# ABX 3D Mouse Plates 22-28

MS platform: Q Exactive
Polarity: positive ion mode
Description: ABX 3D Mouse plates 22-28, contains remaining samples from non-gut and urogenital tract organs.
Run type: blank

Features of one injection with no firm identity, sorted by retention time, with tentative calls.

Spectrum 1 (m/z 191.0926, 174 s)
BIG PEAKS (over 25%): m/z 191.093 [precursor]
MID-SIZE PEAKS (5 to 25%): m/z 68.937	91.055 [C7H7+]	109.040 [C5H5N2O+]	112.083	148.087 [C8H10N3+]	149.082 [C7H9N4+]	163.086
Call: Ion C9H11N4O+, likely [M+H]+ of C9H10N4O; structure open. Estimated probability 0.78.
Ranked candidates for C9H10N4O [M+H]+: bis(2-methylimidazol-1-yl)methanone, Cc1nccn1C(=O)n1ccnc1C: 20%; none of these: 80%

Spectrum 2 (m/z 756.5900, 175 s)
BIG PEAKS (over 25%): m/z 367.322 [C23H43O3+]
MID-SIZE PEAKS (5 to 25%): m/z 55.055 [C4H7+]	67.054 [C5H7+]	69.070 [C5H9+]	71.086 [C5H11+]	74.041	81.070 [C6H9+]	83.086 [C6H11+]	95.086 [C7H11+]	97.101 [C7H13+]	135.117 [C10H15+]	390.277	454.189	465.783	505.993	552.015
Call: Ion C43H83NO7P+, likely [M+H]+ of C43H82NO7P; structure open. Class: Glycerophospholipids. Estimated probability 0.89.

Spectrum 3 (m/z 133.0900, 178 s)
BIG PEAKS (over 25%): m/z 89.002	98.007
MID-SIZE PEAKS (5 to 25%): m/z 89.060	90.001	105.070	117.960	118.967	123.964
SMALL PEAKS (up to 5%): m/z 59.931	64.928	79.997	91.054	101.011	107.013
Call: Unassigned.

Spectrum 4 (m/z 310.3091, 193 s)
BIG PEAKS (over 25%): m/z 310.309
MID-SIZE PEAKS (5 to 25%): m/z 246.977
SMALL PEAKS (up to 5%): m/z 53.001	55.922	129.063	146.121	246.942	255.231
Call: Composition C20H40NO+; not identified further. Possibly formed in the source.

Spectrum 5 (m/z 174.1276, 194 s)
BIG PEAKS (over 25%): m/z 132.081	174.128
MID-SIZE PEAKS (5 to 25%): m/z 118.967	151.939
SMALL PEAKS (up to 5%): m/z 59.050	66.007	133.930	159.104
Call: Ion C12H16N+, likely [M+H]+ of C12H15N; structure open.

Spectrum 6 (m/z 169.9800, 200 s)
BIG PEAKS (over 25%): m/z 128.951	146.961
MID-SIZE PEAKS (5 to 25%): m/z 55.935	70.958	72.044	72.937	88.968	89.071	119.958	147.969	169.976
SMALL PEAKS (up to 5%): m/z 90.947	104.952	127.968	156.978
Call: Likely inorganic or metal-containing ion. Estimated probability 0.80.

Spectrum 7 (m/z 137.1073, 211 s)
BIG PEAKS (over 25%): m/z 137.107 [precursor]
MID-SIZE PEAKS (5 to 25%): m/z 109.076 [C6H9N2+]
SMALL PEAKS (up to 5%): m/z 54.948	70.942	95.060 [C5H7N2+]	107.001	110.072	119.060
Call: Ion C8H13N2+, likely [M+H]+ of C8H12N2; structure open. A better scan would help confirm this. Estimated probability 0.87.
Ranked candidates for C8H12N2 [M+H]+: 2-Methyl-3-propylpyrazine, CCCc1nccnc1C: 18%; 2-Methyl-5-propylpyrazine, CCCc1cnc(C)cn1: 9%; 2-cyclobutyl-1-methylimidazole, Cn1ccnc1C1CCC1: 6%; none of these: 67%

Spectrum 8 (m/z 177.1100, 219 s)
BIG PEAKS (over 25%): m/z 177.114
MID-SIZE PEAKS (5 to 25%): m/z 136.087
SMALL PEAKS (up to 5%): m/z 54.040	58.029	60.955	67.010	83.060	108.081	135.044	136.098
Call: No confident match or formula.

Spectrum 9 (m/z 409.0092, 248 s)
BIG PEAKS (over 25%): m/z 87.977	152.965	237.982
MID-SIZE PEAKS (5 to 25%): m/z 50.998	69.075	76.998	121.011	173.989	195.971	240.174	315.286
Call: Likely inorganic or metal-containing ion. Estimated probability 0.80.

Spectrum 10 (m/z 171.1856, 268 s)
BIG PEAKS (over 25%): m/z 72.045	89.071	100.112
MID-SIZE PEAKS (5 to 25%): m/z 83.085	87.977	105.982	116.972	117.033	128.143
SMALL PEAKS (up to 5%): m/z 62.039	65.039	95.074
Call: Ion C10H23N2+, likely [M+H]+ of C10H22N2; structure open.

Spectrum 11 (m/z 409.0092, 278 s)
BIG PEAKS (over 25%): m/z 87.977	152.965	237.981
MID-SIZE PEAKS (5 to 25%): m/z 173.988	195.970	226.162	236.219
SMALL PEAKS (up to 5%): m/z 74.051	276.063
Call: Likely inorganic or metal-containing ion. Estimated probability 0.80.

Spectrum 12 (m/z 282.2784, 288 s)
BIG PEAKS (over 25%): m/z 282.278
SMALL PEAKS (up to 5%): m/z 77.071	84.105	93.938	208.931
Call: Composition C18H36NO+; not identified further.

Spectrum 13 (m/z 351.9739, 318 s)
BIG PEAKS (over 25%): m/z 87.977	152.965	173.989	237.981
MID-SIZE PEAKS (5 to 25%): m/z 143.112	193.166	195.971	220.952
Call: Likely inorganic or metal-containing ion. Estimated probability 0.80.

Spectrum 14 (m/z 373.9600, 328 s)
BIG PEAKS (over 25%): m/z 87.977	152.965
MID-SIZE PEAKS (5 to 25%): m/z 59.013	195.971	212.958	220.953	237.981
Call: Likely inorganic or metal-containing ion. Estimated probability 0.80.

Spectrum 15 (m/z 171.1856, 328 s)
BIG PEAKS (over 25%): m/z 72.045	89.071	100.112 [C6H14N+]
MID-SIZE PEAKS (5 to 25%): m/z 128.144 [C8H18N+]
SMALL PEAKS (up to 5%): m/z 62.982	72.081	87.977
Call: Ion C10H23N2+, likely [M+H]+ of C10H22N2; structure open. Estimated probability 0.88.

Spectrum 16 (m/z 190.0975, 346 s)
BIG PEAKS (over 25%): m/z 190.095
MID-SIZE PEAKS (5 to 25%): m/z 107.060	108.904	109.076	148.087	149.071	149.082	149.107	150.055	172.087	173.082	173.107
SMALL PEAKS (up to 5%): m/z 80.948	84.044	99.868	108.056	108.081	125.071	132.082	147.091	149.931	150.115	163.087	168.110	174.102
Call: Neutral losses: H2O to 172.087, HCN to 163.087, C2H2O to 148.087, HNCO to 147.091.
